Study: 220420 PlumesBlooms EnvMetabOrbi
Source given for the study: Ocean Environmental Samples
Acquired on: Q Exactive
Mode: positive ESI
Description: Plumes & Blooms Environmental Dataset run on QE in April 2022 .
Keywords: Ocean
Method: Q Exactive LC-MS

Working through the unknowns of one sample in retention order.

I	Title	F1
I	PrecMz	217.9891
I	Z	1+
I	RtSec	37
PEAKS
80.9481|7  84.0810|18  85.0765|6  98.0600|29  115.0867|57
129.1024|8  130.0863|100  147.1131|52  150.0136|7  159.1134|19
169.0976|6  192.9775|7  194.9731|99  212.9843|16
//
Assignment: Reads as inorganic or metal-containing ion. This scan alone may not settle the call. (p = 0.78)

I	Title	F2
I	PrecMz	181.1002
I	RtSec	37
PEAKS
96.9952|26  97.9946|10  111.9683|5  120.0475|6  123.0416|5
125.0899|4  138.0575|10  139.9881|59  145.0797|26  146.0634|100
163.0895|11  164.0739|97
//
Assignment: Precursor loses NH3 to 164.0739, H2O to 163.0895, H2O + NH3 to 146.0634, 2 H2O to 145.0797. Formula: undetermined. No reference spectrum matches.

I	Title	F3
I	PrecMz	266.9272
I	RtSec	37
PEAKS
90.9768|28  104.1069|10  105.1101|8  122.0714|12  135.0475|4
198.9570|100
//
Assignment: Formula: undetermined. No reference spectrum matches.

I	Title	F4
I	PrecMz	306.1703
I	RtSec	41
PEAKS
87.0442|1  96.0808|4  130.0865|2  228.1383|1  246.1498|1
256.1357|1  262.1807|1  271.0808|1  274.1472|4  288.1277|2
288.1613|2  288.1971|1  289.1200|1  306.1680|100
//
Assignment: Precursor loses CO2 to 262.1807, C2H4O2 to 246.1498. Low-mass fragments fit 130.0865 C6H12NO2+, 96.0808 C6H10N+, 87.0442 C4H7O2+. Formula: undetermined. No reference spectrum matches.

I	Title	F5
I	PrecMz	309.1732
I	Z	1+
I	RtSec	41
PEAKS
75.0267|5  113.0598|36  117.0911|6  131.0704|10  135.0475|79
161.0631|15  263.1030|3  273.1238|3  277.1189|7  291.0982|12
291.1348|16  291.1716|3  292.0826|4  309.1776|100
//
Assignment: Low-mass fragments fit 131.0704 C6H11O3+, 117.0911 C6H13O2+. Ranked ion formulas (unconfirmed): C14H29O5S+ 0.45. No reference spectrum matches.

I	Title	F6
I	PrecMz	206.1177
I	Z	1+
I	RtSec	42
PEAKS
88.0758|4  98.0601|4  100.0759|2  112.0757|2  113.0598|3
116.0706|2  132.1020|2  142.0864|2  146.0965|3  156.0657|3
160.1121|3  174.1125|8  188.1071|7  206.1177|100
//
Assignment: Ion formula probably C12H16NO2+. (p = 0.81).
Peaks: 206.1177 precursor; 188.1071 C12H14NO+ (H2O lost); 160.1121 C11H14N+ (CH2O2 lost); 146.0965 C10H12N+ (C2H4O2 lost); 142.0864 C7H12NO2+ (C5H4 lost); 116.0706 C5H10NO2+ (C7H6 lost); 113.0598 C6H9O2+ (C6H7N lost); 112.0757 C6H10NO+ (C6H6O lost); 100.0759 C5H10NO+ (C7H6O lost); 98.0601 C5H8NO+ (C7H8O lost); 88.0758 C4H10NO+ (C8H6O lost)

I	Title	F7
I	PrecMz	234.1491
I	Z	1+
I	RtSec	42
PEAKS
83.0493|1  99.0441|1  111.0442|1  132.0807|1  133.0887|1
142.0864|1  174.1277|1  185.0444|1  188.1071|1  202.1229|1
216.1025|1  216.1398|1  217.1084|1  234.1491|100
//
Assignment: Composition C14H20NO2+; not identified further. This scan alone may not settle the call. (p = 0.97).
Peaks: 234.1491 precursor; 202.1229 C13H16NO+ (CH4O lost); 188.1071 C12H14NO+ (C2H6O lost); 174.1277 C12H16N+ (C2H4O2 lost); 142.0864 C7H12NO2+ (C7H8 lost); 132.0807 C9H10N+ (C5H10O2 lost); 111.0442 C6H7O2+ (C8H13N lost); 99.0441 C5H7O2+ (C9H13N lost); 83.0493 C5H7O+ (C9H13NO lost)

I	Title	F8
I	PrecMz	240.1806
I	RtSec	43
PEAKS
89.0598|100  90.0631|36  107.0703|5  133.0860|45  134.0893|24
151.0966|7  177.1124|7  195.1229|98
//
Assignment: [M+NH4]+ of C10H22O5; best candidate, uncertain: 3,6,9,12-Tetraoxatetradecan-1-ol, CCOCCOCCOCCOCCO. Class: Organooxygen compounds. (p = 0.65).
Ranked candidates for C10H22O5 [M+NH4]+: 3,6,9,12-Tetraoxatetradecan-1-ol, CCOCCOCCOCCOCCO: 0.65; not listed: 0.35
Peaks: 195.1229 C8H19O5+ (C2H7N lost); 177.1124 C8H17O4+ (C2H9NO lost); 151.0966 C6H15O4+ (C4H11NO lost); 107.0703 C4H11O3+ (C6H15NO2 lost); 89.0598 C4H9O2+ (C6H17NO3 lost)

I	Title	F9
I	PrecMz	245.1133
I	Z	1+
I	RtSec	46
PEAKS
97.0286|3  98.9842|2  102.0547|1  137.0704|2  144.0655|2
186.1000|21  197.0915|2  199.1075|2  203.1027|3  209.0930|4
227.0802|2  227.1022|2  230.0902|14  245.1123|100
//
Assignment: [M+H]+ of C10H16N2O5, probably Palythine, COC1=C(NCC(=O)O)CC(O)(CO)CC1=N. Class: Carboxylic acids and derivatives. (p = 0.75).
Ranked candidates for C10H16N2O5 [M+H]+: Palythine, COC1=C(NCC(=O)O)CC(O)(CO)CC1=N: 0.75; not listed: 0.25
Peaks: 245.1123 precursor; 230.0902 C9H14N2O5+•; 227.1022 C10H15N2O4+ (H2O lost); 209.0930 C10H13N2O3+ (2 H2O lost); 203.1027 C8H15N2O4+ (C2H2O lost); 199.1075 C9H15N2O3+ (CH2O2 lost); 197.0915 C9H13N2O3+ (CH4O2 lost); 144.0655 C6H10NO3+ (C4H7NO2 lost); 137.0704 C7H9N2O+ (C3H8O4 lost); 102.0547 C4H8NO2+ (C6H9NO3 lost); 97.0286 C5H5O2+ (C5H12N2O3 lost)

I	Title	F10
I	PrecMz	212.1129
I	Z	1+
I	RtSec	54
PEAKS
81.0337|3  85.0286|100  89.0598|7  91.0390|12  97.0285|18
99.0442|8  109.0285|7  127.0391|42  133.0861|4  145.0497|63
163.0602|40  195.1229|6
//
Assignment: Tentatively Methyl beta-galactoside, COC1OC(CO)C(O)C(O)C1O or a related isomer (C7H14O6, [M+NH4]+). Class: Organooxygen compounds. (p = 0.51).
Ranked candidates for C7H14O6 [M+NH4]+: Methyl beta-galactoside, COC1OC(CO)C(O)C(O)C1O: 0.51; 1-(5-hydroxy-4-methoxy-1,3-dioxan-2-yl)ethane-1,2-diol, COC1OC(C(O)CO)OCC1O: 0.11; not listed: 0.38
Peaks: 163.0602 C6H11O5+ (CH7NO lost); 145.0497 C6H9O4+ (CH9NO2 lost); 127.0391 C6H7O3+ (CH11NO3 lost); 109.0285 C6H5O2+ (CH13NO4 lost); 99.0442 C5H7O2+ (C2H11NO4 lost); 97.0285 C5H5O2+ (C2H13NO4 lost); 91.0390 C3H7O3+ (C4H11NO3 lost); 89.0598 C4H9O2+ (C3H9NO4 lost); 85.0286 C4H5O2+ (C3H13NO4 lost)

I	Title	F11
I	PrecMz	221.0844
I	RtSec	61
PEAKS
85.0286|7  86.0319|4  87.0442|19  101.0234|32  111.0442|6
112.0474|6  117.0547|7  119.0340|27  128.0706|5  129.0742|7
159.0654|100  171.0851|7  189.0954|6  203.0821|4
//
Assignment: Likely formula C9H17O4S ([M]+, ion C9H17O4S+). (p = 0.78).
Ranked candidates for C9H17O4S [M]+: COC(=O)CC(=O)OCCC[S+](C)C (in silico): 0.12; not listed: 0.88
Peaks: 159.0654 C7H11O4+ (C2H6S lost); 129.0742 C7H13S+ (C2H4O4 lost); 119.0340 C4H7O4+ (C5H10S lost); 117.0547 C5H9O3+ (C4H8OS lost); 111.0442 C6H7O2+ (C3H10O2S lost); 101.0234 C4H5O3+ (C5H12OS lost); 87.0442 C4H7O2+ (C5H10O2S lost); 85.0286 C4H5O2+ (C5H12O2S lost)

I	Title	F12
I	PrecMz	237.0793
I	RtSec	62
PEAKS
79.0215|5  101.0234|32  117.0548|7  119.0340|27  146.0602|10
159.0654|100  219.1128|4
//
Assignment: Ranked ion formulas (unconfirmed): C9H17O5S+ 0.87. If right, neutral C9H16O5S, [M+H]+. Under C9H17O5S+: peaks explained: 159.0654 C7H11O4+, 119.0340 C4H7O4+, 117.0548 C5H9O3+, 101.0234 C4H5O3+, 79.0215 C2H7OS+. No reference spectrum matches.

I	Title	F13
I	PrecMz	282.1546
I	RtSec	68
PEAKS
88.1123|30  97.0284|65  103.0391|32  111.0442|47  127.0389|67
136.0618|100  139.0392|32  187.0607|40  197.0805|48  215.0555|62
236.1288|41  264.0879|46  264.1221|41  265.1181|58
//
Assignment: Ion formula probably C11H24NO7+. This scan alone may not settle the call. (p = 0.75).
Peaks: 197.0805 C10H13O4+ (CH11NO3 lost); 187.0607 C8H11O5+ (C3H13NO2 lost); 139.0392 C7H7O3+ (C4H17NO4 lost); 127.0389 C6H7O3+ (C5H17NO4 lost); 111.0442 C6H7O2+ (C5H17NO5 lost); 103.0391 C4H7O3+ (C7H17NO4 lost); 97.0284 C5H5O2+ (C6H19NO5 lost)

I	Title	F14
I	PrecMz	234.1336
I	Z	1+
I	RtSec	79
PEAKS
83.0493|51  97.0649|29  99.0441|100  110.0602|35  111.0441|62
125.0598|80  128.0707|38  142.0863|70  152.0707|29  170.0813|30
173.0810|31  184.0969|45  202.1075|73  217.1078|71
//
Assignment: Tentatively N-(4-hydroxy-2,5-dimethoxy-6-methyloxan-3-yl)acetamide, COC1OC(C)C(OC)C(O)C1NC(C)=O or a related isomer (C10H19NO5, [M+H]+). (p = 0.50).
Peaks: 217.1078 C10H17O5+ (NH3 lost); 202.1075 C9H16NO4+ (CH4O lost); 184.0969 C9H14NO3+ (CH6O2 lost); 173.0810 C8H13O4+ (C2H7NO lost); 170.0813 C8H12NO3+ (C2H8O2 lost); 152.0707 C8H10NO2+ (C2H10O3 lost); 142.0863 C7H12NO2+ (C3H8O3 lost); 128.0707 C6H10NO2+ (C4H10O3 lost); 125.0598 C7H9O2+ (C3H11NO3 lost); 111.0441 C6H7O2+ (C4H13NO3 lost); 110.0602 C6H8NO+ (C4H12O4 lost); 99.0441 C5H7O2+ (C5H13NO3 lost); 97.0649 C6H9O+ (C4H11NO4 lost); 83.0493 C5H7O+ (C5H13NO4 lost)

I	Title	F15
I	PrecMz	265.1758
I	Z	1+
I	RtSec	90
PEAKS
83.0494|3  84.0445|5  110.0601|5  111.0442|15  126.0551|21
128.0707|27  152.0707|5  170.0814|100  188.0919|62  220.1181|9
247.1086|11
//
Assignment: Likely formula C11H21NO5 ([M+NH4]+, ion C11H25N2O5+). (p = 0.84).
Peaks: 220.1181 C9H18NO5+ (C2H7N lost); 188.0919 C8H14NO4+ (C3H11NO lost); 170.0814 C8H12NO3+ (C3H13NO2 lost); 152.0707 C8H10NO2+ (C3H15NO3 lost); 128.0707 C6H10NO2+ (C5H15NO3 lost); 126.0551 C6H8NO2+ (C5H17NO3 lost); 111.0442 C6H7O2+ (C5H18N2O3 lost); 110.0601 C6H8NO+ (C5H17NO4 lost); 84.0445 C4H6NO+ (C7H19NO4 lost)

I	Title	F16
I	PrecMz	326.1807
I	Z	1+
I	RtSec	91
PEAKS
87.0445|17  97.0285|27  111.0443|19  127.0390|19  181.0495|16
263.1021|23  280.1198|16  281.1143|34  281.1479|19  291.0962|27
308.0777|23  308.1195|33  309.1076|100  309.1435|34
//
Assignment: Ion formula probably C13H28NO8+. The call may need more than this one scan.

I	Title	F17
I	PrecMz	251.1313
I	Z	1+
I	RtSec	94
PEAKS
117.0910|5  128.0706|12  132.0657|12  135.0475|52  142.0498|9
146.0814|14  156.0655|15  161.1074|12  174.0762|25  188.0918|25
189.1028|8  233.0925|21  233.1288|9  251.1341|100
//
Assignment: Low-mass fragments fit 161.1074 C10H13N2+, 117.0910 C6H13O2+. Formula: undetermined. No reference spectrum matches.

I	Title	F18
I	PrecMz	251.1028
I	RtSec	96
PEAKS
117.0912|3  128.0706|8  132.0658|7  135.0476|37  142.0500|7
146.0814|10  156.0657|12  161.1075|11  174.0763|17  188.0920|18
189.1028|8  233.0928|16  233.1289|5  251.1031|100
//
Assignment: Composition C12H15N2O4+; not identified further. (p = 0.99).
Peaks: 251.1031 precursor; 233.0928 C12H13N2O3+ (H2O lost); 189.1028 C11H13N2O+ (CH2O3 lost); 174.0763 C7H12NO4+ (C5H3N lost); 161.1075 C10H13N2+ (C2H2O4 lost); 156.0657 C7H10NO3+ (C5H5NO lost); 146.0814 C6H12NO3+ (C6H3NO lost); 142.0500 C6H8NO3+ (C6H7NO lost); 132.0658 C5H10NO3+ (C7H5NO lost); 128.0706 C6H10NO2+ (C6H5NO2 lost)

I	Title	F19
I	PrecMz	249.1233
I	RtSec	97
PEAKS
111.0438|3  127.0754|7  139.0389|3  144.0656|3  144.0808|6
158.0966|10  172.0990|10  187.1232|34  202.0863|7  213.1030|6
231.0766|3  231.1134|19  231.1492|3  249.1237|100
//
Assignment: Likely formula C13H16N2O3 ([M+H]+, ion C13H17N2O3+). (p = 0.89).
Peaks: 249.1237 precursor; 231.1134 C13H15N2O2+ (H2O lost); 213.1030 C13H13N2O+ (2 H2O lost); 202.0863 C12H12NO2+ (CH5NO lost); 187.1232 C12H15N2+ (CH2O3 lost); 172.0990 C11H12N2+•; 158.0966 C11H12N+ (C2H5NO3 lost); 144.0808 C10H10N+ (C3H7NO3 lost); 144.0656 C6H10NO3+ (C7H7N lost); 139.0389 C7H7O3+ (C6H10N2 lost); 127.0754 C7H11O2+ (C6H6N2O lost); 111.0438 C6H7O2+ (C7H10N2O lost)

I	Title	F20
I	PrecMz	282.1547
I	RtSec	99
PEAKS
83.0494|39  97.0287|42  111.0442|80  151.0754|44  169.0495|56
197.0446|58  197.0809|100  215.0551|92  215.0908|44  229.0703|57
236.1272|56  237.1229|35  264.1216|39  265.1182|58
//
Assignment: Ion formula probably C11H24NO7+. This scan alone may not settle the call. (p = 0.75).
Peaks: 215.0908 C10H15O5+ (CH9NO2 lost); 197.0809 C10H13O4+ (CH11NO3 lost); 169.0495 C8H9O4+ (C3H15NO3 lost); 151.0754 C9H11O2+ (C2H13NO5 lost); 111.0442 C6H7O2+ (C5H17NO5 lost); 97.0287 C5H5O2+ (C6H19NO5 lost); 83.0494 C5H7O+ (C6H17NO6 lost)

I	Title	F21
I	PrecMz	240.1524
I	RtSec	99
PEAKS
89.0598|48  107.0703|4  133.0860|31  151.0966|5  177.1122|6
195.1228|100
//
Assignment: [M+H]+ of C10H22O6, probably pentaethylene glycol, OCCOCCOCCOCCOCCO. What was isolated is the M+1 isotope of that ion. (p = 0.83)

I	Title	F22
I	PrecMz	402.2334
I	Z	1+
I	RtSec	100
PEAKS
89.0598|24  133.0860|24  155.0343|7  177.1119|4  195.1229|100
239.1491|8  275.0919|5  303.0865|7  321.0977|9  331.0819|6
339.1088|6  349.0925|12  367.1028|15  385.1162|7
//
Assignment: Low-mass fragments fit 155.0343 C7H7O4+, 133.0860 C6H13O3+, 89.0598 C4H9O2+. Ranked ion formulas (unconfirmed): C16H36NO10+ 0.22. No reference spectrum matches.

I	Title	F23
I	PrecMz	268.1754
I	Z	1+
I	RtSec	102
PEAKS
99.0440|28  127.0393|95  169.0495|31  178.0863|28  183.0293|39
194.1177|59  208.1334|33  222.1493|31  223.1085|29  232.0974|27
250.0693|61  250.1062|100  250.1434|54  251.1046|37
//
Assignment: Ion formula probably C11H26NO6+. The call may need more than this one scan.

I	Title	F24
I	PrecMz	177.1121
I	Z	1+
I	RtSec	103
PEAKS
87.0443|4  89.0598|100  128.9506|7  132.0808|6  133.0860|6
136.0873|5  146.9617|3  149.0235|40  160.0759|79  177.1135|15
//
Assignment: Composition C8H17O4+; not identified further.

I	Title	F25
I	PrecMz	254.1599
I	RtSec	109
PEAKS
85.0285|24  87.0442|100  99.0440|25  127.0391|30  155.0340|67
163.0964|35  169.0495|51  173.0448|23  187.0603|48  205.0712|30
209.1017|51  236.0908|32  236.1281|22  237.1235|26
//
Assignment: Likely formula C10H20O6 ([M+NH4]+, ion C10H24NO6+). This scan alone may not settle the call. (p = 0.74).
Peaks: 209.1017 C8H17O6+ (C2H7N lost); 163.0964 C7H15O4+ (C3H9NO2 lost); 127.0391 C6H7O3+ (C4H17NO3 lost); 99.0440 C5H7O2+ (C5H17NO4 lost); 87.0442 C4H7O2+ (C6H17NO4 lost); 85.0285 C4H5O2+ (C6H19NO4 lost)

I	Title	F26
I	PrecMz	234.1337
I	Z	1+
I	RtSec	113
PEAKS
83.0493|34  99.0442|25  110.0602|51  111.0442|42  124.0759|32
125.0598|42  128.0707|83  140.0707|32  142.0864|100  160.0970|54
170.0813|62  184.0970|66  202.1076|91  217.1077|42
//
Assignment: Tentatively N-(4-hydroxy-2,5-dimethoxy-6-methyloxan-3-yl)acetamide, COC1OC(C)C(OC)C(O)C1NC(C)=O or a related isomer (C10H19NO5, [M+H]+). Class: Organooxygen compounds. (p = 0.50).
Peaks: 217.1077 C10H17O5+ (NH3 lost); 202.1076 C9H16NO4+ (CH4O lost); 184.0970 C9H14NO3+ (CH6O2 lost); 170.0813 C8H12NO3+ (C2H8O2 lost); 160.0970 C7H14NO3+ (C3H6O2 lost); 142.0864 C7H12NO2+ (C3H8O3 lost); 140.0707 C7H10NO2+ (C3H10O3 lost); 128.0707 C6H10NO2+ (C4H10O3 lost); 125.0598 C7H9O2+ (C3H11NO3 lost); 124.0759 C7H10NO+ (C3H10O4 lost); 111.0442 C6H7O2+ (C4H13NO3 lost); 110.0602 C6H8NO+ (C4H12O4 lost); 99.0442 C5H7O2+ (C5H13NO3 lost); 83.0493 C5H7O+ (C5H13NO4 lost)

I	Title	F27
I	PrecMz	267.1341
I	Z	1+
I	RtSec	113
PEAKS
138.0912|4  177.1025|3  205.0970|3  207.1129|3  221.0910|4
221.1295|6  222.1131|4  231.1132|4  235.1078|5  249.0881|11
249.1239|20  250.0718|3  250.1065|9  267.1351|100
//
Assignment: Likely formula C13H18N2O4 ([M+H]+, ion C13H19N2O4+). (p = 0.72).
Peaks: 267.1351 precursor; 249.1239 C13H17N2O3+ (H2O lost); 235.1078 C12H15N2O3+ (CH4O lost); 231.1132 C13H15N2O2+ (2 H2O lost); 222.1131 C12H16NO3+ (CH3NO lost); 221.1295 C12H17N2O2+ (CH2O2 lost); 207.1129 C11H15N2O2+ (C2H4O2 lost); 205.0970 C11H13N2O2+ (C2H6O2 lost); 177.1025 C10H13N2O+ (C3H6O3 lost); 138.0912 C8H12NO+ (C5H7NO3 lost)

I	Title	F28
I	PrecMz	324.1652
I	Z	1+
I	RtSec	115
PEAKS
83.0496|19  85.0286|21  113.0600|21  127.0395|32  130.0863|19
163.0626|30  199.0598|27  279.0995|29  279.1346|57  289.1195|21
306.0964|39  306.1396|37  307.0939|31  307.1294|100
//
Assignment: Low-mass fragments fit 130.0863 C6H12NO2+, 127.0395 C6H7O3+, 113.0600 C6H9O2+, 85.0286 C4H5O2+, 83.0496 C5H7O+. Formula: undetermined. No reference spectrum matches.

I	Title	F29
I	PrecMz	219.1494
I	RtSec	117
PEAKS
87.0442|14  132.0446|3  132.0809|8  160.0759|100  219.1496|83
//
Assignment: Composition C13H19N2O+; not identified further. This scan alone may not settle the call. (p = 0.98).
Peaks: 219.1496 precursor; 160.0759 C10H10NO+ (C3H9N lost); 132.0809 C9H10N+ (C4H9NO lost)
